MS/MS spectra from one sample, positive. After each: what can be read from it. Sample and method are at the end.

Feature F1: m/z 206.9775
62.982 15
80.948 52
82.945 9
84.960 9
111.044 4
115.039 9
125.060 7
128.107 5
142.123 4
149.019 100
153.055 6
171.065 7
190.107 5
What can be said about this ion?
Formula: undetermined. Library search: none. Elutes at 0.4 min.

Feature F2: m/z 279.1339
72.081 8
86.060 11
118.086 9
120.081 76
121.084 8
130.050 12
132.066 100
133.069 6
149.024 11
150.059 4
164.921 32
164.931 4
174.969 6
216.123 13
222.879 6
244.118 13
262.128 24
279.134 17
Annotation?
Likely NC(Cc1ccccc1)C(=O)N1CC(O)CC1C(=O)O or a close isomer (C14H18N2O4, [M+H]+). Class: Carboxylic acids and derivatives. Confidence 0.71. Elutes at 0.6 min.
Ranked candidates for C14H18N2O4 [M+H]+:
0.71 NC(Cc1ccccc1)C(=O)N1CC(O)CC1C(=O)O
0.29 not listed
Peak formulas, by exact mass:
72.081 C4H10N+
86.060 C4H8NO+
118.086 C5H12NO2+
120.081 C8H10N+
130.050 C5H8NO3+
132.066 C5H10NO3+
149.024 C8H5O3+
279.134 C14H19N2O4+ precursor

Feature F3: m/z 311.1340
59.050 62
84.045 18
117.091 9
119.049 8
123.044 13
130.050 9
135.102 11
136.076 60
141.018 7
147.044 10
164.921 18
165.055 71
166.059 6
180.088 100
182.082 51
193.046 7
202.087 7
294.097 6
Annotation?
Mass differences fit C6H8O6 to 135.102. Low-mass fragments fit 136.076 C8H10NO+, 135.102 C6H15O3+, 130.050 C5H8NO3+, 117.091 C6H13O2+, 84.045 C4H6NO+, 59.050 C3H7O+. Formula: undetermined. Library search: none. Elutes at 0.6 min.

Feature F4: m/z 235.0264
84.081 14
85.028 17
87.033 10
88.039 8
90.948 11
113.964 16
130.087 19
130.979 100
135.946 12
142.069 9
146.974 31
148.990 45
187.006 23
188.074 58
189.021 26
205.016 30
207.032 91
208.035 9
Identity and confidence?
Probably not a sample metabolite as such: iron adduct ion, FeC7H15O5+. Confidence 0.92. Elutes at 0.6 min.

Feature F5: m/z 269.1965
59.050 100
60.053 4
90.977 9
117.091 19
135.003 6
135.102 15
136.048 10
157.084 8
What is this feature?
Likely formula C6H14O3 ([2M+H]+, ion C12H29O6+). This ion alone may not settle the call. Confidence 0.78. Elutes at 0.6 min.
Peak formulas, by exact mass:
59.050 C3H7O+
117.091 C6H13O2+
135.102 C6H15O3+

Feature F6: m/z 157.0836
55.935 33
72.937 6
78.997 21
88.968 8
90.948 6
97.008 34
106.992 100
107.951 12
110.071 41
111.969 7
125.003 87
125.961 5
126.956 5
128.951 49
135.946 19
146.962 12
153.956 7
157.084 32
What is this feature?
Ion formula probably C6H14NaO3+. This scan alone may not settle the call. Much of the strong signal is not assigned to this ion. Elutes at 0.8 min.

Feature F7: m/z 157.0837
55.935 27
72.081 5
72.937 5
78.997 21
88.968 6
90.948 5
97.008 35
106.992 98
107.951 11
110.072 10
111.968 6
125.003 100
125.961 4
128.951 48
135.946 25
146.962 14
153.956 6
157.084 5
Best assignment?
Ion formula probably C6H14NaO3+. This ion alone may not settle the call. Much of the strong signal is not assigned to this ion. Elutes at 1.6 min.

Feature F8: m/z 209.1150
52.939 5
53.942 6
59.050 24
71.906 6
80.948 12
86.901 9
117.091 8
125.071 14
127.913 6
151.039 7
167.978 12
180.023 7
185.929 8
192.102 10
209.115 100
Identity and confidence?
Low-mass fragments fit 117.091 C6H13O2+, 59.050 C3H7O+. Formula: undetermined. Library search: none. Elutes at 2.1 min.

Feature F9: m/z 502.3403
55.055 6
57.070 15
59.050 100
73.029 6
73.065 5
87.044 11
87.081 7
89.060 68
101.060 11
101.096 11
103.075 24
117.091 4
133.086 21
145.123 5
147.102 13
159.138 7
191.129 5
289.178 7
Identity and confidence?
Low-mass fragments fit 159.138 C9H19O2+, 147.102 C7H15O3+, 145.123 C8H17O2+, 133.086 C6H13O3+, 103.075 C5H11O2+, 101.096 C6H13O+, 101.060 C5H9O2+, 89.060 C4H9O2+, 87.081 C5H11O+, 87.044 C4H7O2+, 73.029 C3H5O2+, 59.050 C3H7O+, 57.070 C4H9+, 55.055 C4H7+. Formula: undetermined. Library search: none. Elutes at 5.8 min.

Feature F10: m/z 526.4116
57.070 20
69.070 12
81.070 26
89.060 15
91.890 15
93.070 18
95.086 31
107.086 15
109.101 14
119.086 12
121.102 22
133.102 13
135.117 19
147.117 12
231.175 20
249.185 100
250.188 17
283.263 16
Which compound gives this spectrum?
Low-mass fragments fit 147.117 C11H15+, 135.117 C10H15+, 133.102 C10H13+, 121.102 C9H13+, 119.086 C9H11+, 109.101 C8H13+, 107.086 C8H11+, 95.086 C7H11+, 93.070 C7H9+, 89.060 C4H9O2+, 81.070 C6H9+, 69.070 C5H9+, 57.070 C4H9+. Formula candidates: C30H56NO6+ (91% of fragment height). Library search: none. Elutes at 6.5 min.

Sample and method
Species: Homo sapiens
Instrument: Q Exactive
Study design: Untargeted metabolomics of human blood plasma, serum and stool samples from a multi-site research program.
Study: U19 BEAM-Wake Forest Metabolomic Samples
